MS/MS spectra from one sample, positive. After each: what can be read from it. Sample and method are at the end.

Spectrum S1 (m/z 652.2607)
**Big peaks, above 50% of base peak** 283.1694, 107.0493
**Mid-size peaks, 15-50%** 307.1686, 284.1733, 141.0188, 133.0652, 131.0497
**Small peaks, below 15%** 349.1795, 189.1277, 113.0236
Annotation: By mass alone: 141.0188 C6H5O4+, 113.0236 C5H5O3+, 107.0493 C7H7O+. Retention time: 3.6 min.

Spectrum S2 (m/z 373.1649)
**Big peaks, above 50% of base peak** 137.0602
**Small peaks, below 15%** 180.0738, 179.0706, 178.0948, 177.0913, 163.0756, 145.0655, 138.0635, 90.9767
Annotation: Tentatively Tetrahydrocurcumin, COc1cc(CCC(=O)CC(=O)CCc2ccc(O)c(OC)c2)ccc1O or a related isomer (C21H24O6, [M+H]+). Class: Diarylheptanoids. Retention time: 3.7 min.
Possible structures for C21H24O6 [M+H]+ (probability): Tetrahydrocurcumin, COc1cc(CCC(=O)CC(=O)CCc2ccc(O)c(OC)c2)ccc1O, p=0.26; 5-hydroxy-1,7-bis(3-hydroxy-4-methoxyphenyl)hept-4-en-3-one, COc1ccc(CCC(=O)C=C(O)CCc2ccc(OC)c(O)c2)cc1O, p=0.10; COc1ccc(CCC(=O)CC(=O)CCc2ccc(O)c(OC)c2)cc1O, p=0.09; 1,7-bis(5-hydroxy-2-methoxyphenyl)heptane-3,5-dione, COc1ccc(O)cc1CCC(=O)CC(=O)CCc1cc(O)ccc1OC, p=0.04; something else, p=0.51
Peak formulas, by exact mass: 137.0602 C8H9O2+; 163.0756 C10H11O2+; 177.0913 C11H13O2+; 179.0706 C10H11O3+

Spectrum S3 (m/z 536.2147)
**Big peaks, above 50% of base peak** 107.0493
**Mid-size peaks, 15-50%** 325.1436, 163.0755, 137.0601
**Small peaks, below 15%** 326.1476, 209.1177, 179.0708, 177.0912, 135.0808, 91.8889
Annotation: Tentative formulas, best first: C26H34NO11+ 0.15. By mass alone: 137.0601 C8H9O2+, 135.0808 C9H11O+, 107.0493 C7H7O+. Retention time: 3.2 min.

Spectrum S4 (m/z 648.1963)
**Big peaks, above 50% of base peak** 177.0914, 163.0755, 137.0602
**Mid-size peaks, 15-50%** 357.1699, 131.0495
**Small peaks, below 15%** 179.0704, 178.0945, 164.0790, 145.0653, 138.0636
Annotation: Tentative composition C27H38NO15S+. Retention time: 2.8 min.
Peak formulas, by exact mass: 131.0495 C9H7O+; 137.0602 C8H9O2+; 145.0653 C10H9O+; 163.0755 C10H11O2+; 177.0914 C11H13O2+; 179.0704 C10H11O3+; 357.1699 C21H25O5+

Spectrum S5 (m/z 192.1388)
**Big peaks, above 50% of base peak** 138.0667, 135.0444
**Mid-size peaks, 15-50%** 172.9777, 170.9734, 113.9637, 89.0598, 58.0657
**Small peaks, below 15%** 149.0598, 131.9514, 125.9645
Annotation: By mass alone: 58.0657 C3H8N+. Retention time: 2.3 min.

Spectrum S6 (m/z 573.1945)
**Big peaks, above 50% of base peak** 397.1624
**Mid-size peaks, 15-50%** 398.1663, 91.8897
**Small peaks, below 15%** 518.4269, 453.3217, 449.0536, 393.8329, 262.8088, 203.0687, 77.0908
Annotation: Tentative composition C27H34NaO12+. Retention time: 3.1 min.
Peak formulas, by exact mass: 203.0687 C10H12NaO3+; 397.1624 C21H26NaO6+

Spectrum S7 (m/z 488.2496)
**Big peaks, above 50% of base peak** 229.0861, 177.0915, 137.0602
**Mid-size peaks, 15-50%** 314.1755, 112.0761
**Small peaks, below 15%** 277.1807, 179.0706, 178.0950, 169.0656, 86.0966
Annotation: Tentative composition C23H38NO10+. Retention time: 3.6 min.
Peak formulas, by exact mass: 137.0602 C8H9O2+; 169.0656 C12H9O+; 177.0915 C11H13O2+; 179.0706 C10H11O3+; 229.0861 C14H13O3+; 277.1807 C17H25O3+

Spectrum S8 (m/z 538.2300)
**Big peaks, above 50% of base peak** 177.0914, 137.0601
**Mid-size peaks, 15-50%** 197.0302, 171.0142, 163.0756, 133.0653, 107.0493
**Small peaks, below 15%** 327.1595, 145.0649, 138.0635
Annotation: Tentative formulas, best first: C26H36NO11+ 0.34. By mass alone: 137.0601 C8H9O2+, 107.0493 C7H7O+. Retention time: 3.0 min.
